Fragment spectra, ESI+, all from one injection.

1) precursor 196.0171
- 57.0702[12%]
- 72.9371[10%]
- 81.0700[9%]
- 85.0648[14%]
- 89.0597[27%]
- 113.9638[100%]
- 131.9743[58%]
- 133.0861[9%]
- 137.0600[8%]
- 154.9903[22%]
Reads as iron adduct ion (FeC6H10N3O+). Retention time: 4.0 min.

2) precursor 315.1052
- 117.0547[7%] C5H9O3+ loss of C7H11NaO5
- 227.1181[4%]
- 255.0844[28%] C10H16NaO6+ loss of C2H4O2
- 255.1120[3%]
- 256.0881[3%]
- 269.1291[2%]
- 287.1401[2%]
- 297.1305[15%]
- 298.1340[2%]
- 315.1046[100%] C12H20NaO8+ (precursor)
Tentative composition C12H20NaO8+. This scan alone may not settle the call. Retention time: 4.2 min.

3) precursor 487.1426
- 59.0495[1%] C3H7O+
- 89.0596[1%] C4H9O2+
- 103.0753[1%] C5H11O2+
- 109.0285[2%] C6H5O2+
- 117.0546[3%] C5H9O3+
- 145.0497[1%] C6H9O4+
- 325.0894[2%] C13H18NaO8+ loss of C6H10O5
- 427.1193[11%]
- 428.1197[2%]
- 487.1419[100%] C19H28NaO13+ (precursor)
Ion C19H28NaO13+, likely [M+Na]+ of C19H28O13; structure open. Retention time: 4.3 min.

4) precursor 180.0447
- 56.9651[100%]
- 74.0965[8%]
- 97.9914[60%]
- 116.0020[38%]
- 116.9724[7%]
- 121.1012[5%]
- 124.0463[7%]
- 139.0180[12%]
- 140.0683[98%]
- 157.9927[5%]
No confident formula. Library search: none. Retention time: 4.2 min.

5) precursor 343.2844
- 57.0702[50%] C4H9+
- 71.0856[55%] C5H11+
- 81.0699[61%] C6H9+
- 83.0856[54%] C6H11+
- 95.0856[56%] C7H11+
- 121.1011[46%] C9H13+
- 135.1167[49%] C10H15+
- 247.2419[63%] C18H31+ loss of C2H8O4
- 265.2525[100%] C18H33O+ loss of C2H6O3
- 298.2379[85%]
Tentatively 9-acetyloxyoctadecanoic acid, CCCCCCCCCC(CCCCCCCC(=O)O)OC(C)=O or a related isomer (C20H38O4, [M+H]+). Retention time: 4.2 min.
Structure candidates for C20H38O4 [M+H]+, most likely first: 9-acetyloxyoctadecanoic acid, CCCCCCCCCC(CCCCCCCC(=O)O)OC(C)=O 4%; 12-acetyloxyoctadecanoic acid, CCCCCCC(CCCCCCCCCCC(=O)O)OC(C)=O 4%; 8-acetyloxyoctadecanoic acid, CCCCCCCCCCC(CCCCCCC(=O)O)OC(C)=O 4%; 10-acetyloxyoctadecanoic acid, CCCCCCCCC(CCCCCCCCC(=O)O)OC(C)=O 3%; not listed 85%

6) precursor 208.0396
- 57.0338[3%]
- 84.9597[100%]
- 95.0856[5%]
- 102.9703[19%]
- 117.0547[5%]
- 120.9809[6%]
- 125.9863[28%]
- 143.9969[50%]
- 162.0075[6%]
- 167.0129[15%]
Reads as calcium adduct ion (CaC7H10N3O2+). Retention time: 4.3 min.

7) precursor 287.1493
- 55.0546[15%] C4H7+
- 83.0855[23%] C6H11+
- 97.1013[78%] C7H13+ loss of C7H10O6
- 107.0856[19%] C8H11+ loss of C6H12O6
- 113.0597[23%] C6H9O2+ loss of C8H14O4
- 125.0962[100%] C8H13O+ loss of C6H10O5
- 171.1016[13%] C9H15O3+ loss of C5H8O3
- 189.1122[77%] C9H17O4+ loss of C5H6O2
- 227.1279[16%] C12H19O4+ loss of C2H4O2
- 287.1490[72%] C14H23O6+ (precursor)
Ion C14H23O6+, likely [M+H]+ of C14H22O6; structure open. Retention time: 4.3 min.

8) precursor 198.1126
- 91.0542[11%] C7H7+ loss of C3H9NO3
- 106.9920[9%]
- 125.0026[19%]
- 125.0233[10%] C6H5O3+ loss of C4H11N
- 142.0499[9%] C6H8NO3+ loss of C4H8
- 153.0911[22%] C9H13O2+ loss of CH3NO
- 158.0029[15%]
- 176.0136[12%]
- 181.0861[12%] C10H13O3+ loss of NH3
- 198.1125[100%] C10H16NO3+ (precursor)
Tentative composition C10H16NO3+. Retention time: 3.9 min.

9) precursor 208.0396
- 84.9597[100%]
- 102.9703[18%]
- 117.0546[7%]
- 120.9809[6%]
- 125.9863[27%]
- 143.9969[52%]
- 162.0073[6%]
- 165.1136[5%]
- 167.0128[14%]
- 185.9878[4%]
Reads as calcium adduct ion (CaC7H10N3O2+). Retention time: 4.0 min.

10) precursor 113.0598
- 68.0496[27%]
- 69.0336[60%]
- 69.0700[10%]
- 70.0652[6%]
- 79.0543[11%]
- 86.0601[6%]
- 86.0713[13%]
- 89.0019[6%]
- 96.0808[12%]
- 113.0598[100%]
Neutral losses: CO2 to 69.0700. Low-mass fragments fit 79.0543 C6H7+, 69.0700 C5H9+, 69.0336 C4H5O+, 68.0496 C4H6N+. No confident formula. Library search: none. Retention time: 4.2 min.

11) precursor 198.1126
- 91.0543[10%] C7H7+ loss of C3H9NO3
- 95.0856[12%] C7H11+ loss of C3H5NO3
- 125.0026[18%]
- 125.0233[10%] C6H5O3+ loss of C4H11N
- 142.0500[10%] C6H8NO3+ loss of C4H8
- 153.0911[22%] C9H13O2+ loss of CH3NO
- 158.0029[15%]
- 176.0136[11%]
- 181.0862[12%] C10H13O3+ loss of NH3
- 198.1126[100%] C10H16NO3+ (precursor)
Tentative composition C10H16NO3+. Retention time: 4.2 min.

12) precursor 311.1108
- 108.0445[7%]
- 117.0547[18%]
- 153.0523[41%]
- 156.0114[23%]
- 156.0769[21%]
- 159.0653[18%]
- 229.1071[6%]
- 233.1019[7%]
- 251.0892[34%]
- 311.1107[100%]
Neutral losses: C2H4O2 to 251.0892. Low-mass fragments fit 159.0653 C7H11O4+, 156.0769 C6H10N3O2+, 117.0547 C5H9O3+, 108.0445 C6H6NO+. No confident formula. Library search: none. Retention time: 4.3 min.

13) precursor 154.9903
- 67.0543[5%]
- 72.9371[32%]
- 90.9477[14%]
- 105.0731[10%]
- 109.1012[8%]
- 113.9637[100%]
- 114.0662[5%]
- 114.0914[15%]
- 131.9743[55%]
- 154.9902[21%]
Reads as iron adduct ion (FeC4H7N2O+). Retention time: 4.0 min.

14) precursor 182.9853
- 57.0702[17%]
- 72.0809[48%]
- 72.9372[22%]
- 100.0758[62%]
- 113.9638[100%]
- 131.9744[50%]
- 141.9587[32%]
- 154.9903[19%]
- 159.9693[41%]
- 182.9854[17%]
Reads as iron adduct ion (FeC5H7N2O2+). Retention time: 4.2 min.

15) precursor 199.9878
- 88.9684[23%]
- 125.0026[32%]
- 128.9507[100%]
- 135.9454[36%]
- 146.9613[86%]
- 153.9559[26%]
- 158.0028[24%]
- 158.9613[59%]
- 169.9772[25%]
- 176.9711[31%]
Reads as inorganic or metal-containing ion. Retention time: 4.2 min.

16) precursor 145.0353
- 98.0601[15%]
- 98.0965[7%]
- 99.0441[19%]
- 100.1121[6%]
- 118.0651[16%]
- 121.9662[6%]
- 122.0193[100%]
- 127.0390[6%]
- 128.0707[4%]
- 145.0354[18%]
Low-mass fragments fit 99.0441 C5H7O2+. No confident formula. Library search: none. Retention time: 4.0 min.

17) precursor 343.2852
- 57.0702[49%] C4H9+
- 71.0856[48%] C5H11+
- 95.0855[50%] C7H11+
- 97.1012[43%] C7H13+
- 154.1226[100%]
- 155.1261[100%]
- 171.1494[62%]
- 172.1530[72%]
- 247.2419[50%] C18H31+ loss of C2H8O4
- 265.2526[75%] C18H33O+ loss of C2H6O3
Ion C20H39O4+, likely [M+H]+ of C20H38O4; structure open. This scan alone may not settle the call. Retention time: 4.0 min.
Structure candidates for C20H38O4 [M+H]+, most likely first: 9-acetyloxyoctadecanoic acid, CCCCCCCCCC(CCCCCCCC(=O)O)OC(C)=O 7%; 12-acetyloxyoctadecanoic acid, CCCCCCC(CCCCCCCCCCC(=O)O)OC(C)=O 5%; 8-acetyloxyoctadecanoic acid, CCCCCCCCCCC(CCCCCCC(=O)O)OC(C)=O 4%; not listed 84%

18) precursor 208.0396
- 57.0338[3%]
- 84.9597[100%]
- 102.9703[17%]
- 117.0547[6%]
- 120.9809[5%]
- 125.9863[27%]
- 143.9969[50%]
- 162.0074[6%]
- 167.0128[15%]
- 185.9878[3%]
Reads as calcium adduct ion (CaC7H10N3O2+). Retention time: 4.2 min.

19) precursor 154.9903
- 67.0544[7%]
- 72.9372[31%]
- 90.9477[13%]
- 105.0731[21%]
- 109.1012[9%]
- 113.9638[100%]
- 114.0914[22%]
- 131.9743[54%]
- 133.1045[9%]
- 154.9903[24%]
Reads as iron adduct ion (FeC4H7N2O+). Retention time: 4.3 min.

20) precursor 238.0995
- 57.0702[9%] C4H9+ loss of C9H8ClNO
- 85.0648[12%] C5H9O+ loss of C8H8ClN
- 89.0598[6%]
- 125.0153[41%] C7H6Cl+ chlorobenzyl
- 163.0311[8%] C10H8Cl+ loss of C3H9NO
- 179.0620[34%] C11H12Cl+ loss of C2H5NO
- 198.1125[72%]
- 207.0571[38%] C12H12ClO+ loss of CH5N
- 220.0888[48%] C13H15ClN+ loss of H2O
- 238.0993[100%] C13H17ClNO+ (precursor)
[M+H]+ of C13H16ClNO, probably Ketamine, CNC1(c2ccccc2Cl)CCCCC1=O. Retention time: 4.0 min.
Structure candidates for C13H16ClNO [M+H]+, most likely first: Ketamine, CNC1(c2ccccc2Cl)CCCCC1=O 83%; 1-(2-Chloro-N-methylbenzimidoyl)cyclopentanol, CN=C(c1ccccc1Cl)C1(O)CCCC1 5%; 1-(2-chlorophenyl)-2-methyliminocyclohexan-1-ol, CN=C1CCCCC1(O)c1ccccc1Cl 4%; not listed 8%

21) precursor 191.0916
- 57.0338[98%] C3H5O+ loss of C5H10O4
- 75.0441[100%] C3H7O2+ loss of C5H8O3
- 87.0441[10%] C4H7O2+ loss of C4H8O3
- 131.0703[20%] C6H11O3+ loss of C2H4O2
- 139.9822[10%]
- 140.0298[6%]
- 149.0234[11%]
- 167.9770[24%]
- 168.0247[11%]
- 191.0908[8%] C8H15O5+ (precursor)
Ion C8H15O5+, likely [M+H]+ of C8H14O5; structure open. Retention time: 4.0 min.

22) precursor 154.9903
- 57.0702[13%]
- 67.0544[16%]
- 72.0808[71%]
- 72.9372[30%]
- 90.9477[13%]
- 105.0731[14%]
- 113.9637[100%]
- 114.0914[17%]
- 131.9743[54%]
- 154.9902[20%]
Reads as iron adduct ion (FeC4H7N2O+). Retention time: 4.1 min.

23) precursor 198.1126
- 91.0543[9%] C7H7+ loss of C3H9NO3
- 125.0026[17%]
- 125.0233[10%] C6H5O3+ loss of C4H11N
- 139.0391[8%] C7H7O3+ loss of C3H9N
- 142.0500[9%] C6H8NO3+ loss of C4H8
- 153.0911[24%] C9H13O2+ loss of CH3NO
- 158.0030[14%]
- 176.0137[10%]
- 181.0860[12%] C10H13O3+ loss of NH3
- 198.1126[100%] C10H16NO3+ (precursor)
Tentative composition C10H16NO3+. Retention time: 4.3 min.

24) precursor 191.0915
- 57.0338[99%] C3H5O+ loss of C5H10O4
- 75.0442[100%] C3H7O2+ loss of C5H8O3
- 87.0441[10%] C4H7O2+ loss of C4H8O3
- 131.0704[21%] C6H11O3+ loss of C2H4O2
- 139.9823[9%]
- 140.0299[7%]
- 149.0235[13%]
- 167.9771[23%]
- 168.0248[14%]
- 191.0909[7%] C8H15O5+ (precursor)
Ion C8H15O5+, likely [M+H]+ of C8H14O5; structure open. Retention time: 4.2 min.

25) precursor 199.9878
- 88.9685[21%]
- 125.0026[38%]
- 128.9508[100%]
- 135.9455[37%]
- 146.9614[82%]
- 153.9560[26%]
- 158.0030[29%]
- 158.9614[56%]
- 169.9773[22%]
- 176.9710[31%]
Reads as iron adduct ion (FeC5H8N2O3+). Retention time: 4.0 min.

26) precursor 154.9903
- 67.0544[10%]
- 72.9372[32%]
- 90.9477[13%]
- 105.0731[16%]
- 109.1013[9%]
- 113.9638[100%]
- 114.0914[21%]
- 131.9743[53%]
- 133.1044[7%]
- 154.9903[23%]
Reads as iron adduct ion (FeC4H7N2O+). Retention time: 4.2 min.

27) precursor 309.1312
- 57.0338[4%] C3H5O+
- 59.0494[17%] C3H7O+
- 117.0546[10%] C5H9O3+ loss of C9H13NaO3
- 117.0910[5%] C6H13O2+ loss of C8H9NaO4
- 159.0653[9%] C7H11O4+ loss of C7H11NaO2
- 233.1018[5%] C10H17O6+ loss of C4H5Na
- 245.0472[18%]
- 268.0632[5%]
- 275.1127[3%]
- 309.1310[100%] C14H22NaO6+ (precursor)
Ion formula C14H22NaO6+; adduct and structure open. This ion alone may not settle the call. Retention time: 4.1 min.

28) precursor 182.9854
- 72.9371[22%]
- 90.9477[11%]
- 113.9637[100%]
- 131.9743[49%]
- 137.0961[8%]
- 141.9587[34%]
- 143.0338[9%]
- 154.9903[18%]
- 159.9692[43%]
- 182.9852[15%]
Reads as inorganic or metal-containing ion. Retention time: 4.0 min.

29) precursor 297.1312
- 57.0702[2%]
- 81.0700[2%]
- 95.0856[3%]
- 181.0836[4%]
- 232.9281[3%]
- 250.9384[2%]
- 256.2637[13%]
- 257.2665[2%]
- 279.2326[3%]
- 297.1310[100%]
Tentative composition C13H22NaO6+. Retention time: 4.0 min.

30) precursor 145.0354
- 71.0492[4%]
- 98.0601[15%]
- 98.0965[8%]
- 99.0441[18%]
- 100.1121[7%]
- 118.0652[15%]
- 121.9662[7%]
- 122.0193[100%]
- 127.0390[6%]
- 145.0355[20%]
Low-mass fragments fit 99.0441 C5H7O2+. No confident formula. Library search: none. Retention time: 4.2 min.

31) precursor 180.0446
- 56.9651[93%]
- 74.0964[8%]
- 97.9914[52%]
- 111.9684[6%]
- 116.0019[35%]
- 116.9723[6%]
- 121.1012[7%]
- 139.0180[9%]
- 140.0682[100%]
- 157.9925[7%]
No confident formula. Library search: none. Retention time: 4.0 min.

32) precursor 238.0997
- 125.0154[38%] C7H6Cl+ chlorobenzyl
- 161.0475[9%]
- 179.0621[34%] C11H12Cl+ loss of C2H5NO
- 193.0281[19%]
- 198.1126[77%]
- 202.0334[9%]
- 205.0408[11%]
- 207.0573[41%] C12H12ClO+ loss of CH5N
- 220.0890[45%] C13H15ClN+ loss of H2O
- 238.0995[100%] C13H17ClNO+ (precursor)
[M+H]+ of C13H16ClNO, probably Ketamine, CNC1(c2ccccc2Cl)CCCCC1=O. Class: Benzene and substituted derivatives. Retention time: 4.2 min.
Structure candidates for C13H16ClNO [M+H]+, most likely first: Ketamine, CNC1(c2ccccc2Cl)CCCCC1=O 81%; 1-(2-Chloro-N-methylbenzimidoyl)cyclopentanol, CN=C(c1ccccc1Cl)C1(O)CCCC1 5%; 1-(2-chlorophenyl)-2-methyliminocyclohexan-1-ol, CN=C1CCCCC1(O)c1ccccc1Cl 4%; not listed 10%

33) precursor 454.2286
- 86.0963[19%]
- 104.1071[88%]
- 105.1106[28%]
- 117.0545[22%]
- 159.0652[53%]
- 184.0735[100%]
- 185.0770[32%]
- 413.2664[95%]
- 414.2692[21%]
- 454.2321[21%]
Low-mass fragments fit 159.0652 C7H11O4+, 117.0545 C5H9O3+, 104.1071 C5H14NO+, 86.0963 C5H12N+. Commonly read as 104.1071 (choline), though other structures fit. No confident formula. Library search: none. Retention time: 4.2 min.

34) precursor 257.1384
- 67.0544[6%] C5H7+ loss of C8H14O5
- 81.0700[5%] C6H9+ loss of C7H12O5
- 95.0856[100%] C7H11+ loss of C6H10O5
- 96.0890[6%]
- 123.0803[5%] C8H11O+ loss of C5H10O4
- 140.0683[42%]
- 141.0911[9%] C8H13O2+ loss of C5H8O3
- 159.1017[27%] C8H15O3+ loss of C5H6O2
- 212.2011[9%]
- 257.1381[45%] C13H21O5+ (precursor)
Tentative composition C13H21O5+. Retention time: 4.3 min.

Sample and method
Sample origin: Baboon
MS platform: Q Exactive
Preparation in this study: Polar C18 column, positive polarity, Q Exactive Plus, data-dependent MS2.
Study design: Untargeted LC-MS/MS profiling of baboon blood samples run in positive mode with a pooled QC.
Sample metadata: material: blood; method: Polar C18, positive polarity, Q Exactive Plus, ddMS2
Data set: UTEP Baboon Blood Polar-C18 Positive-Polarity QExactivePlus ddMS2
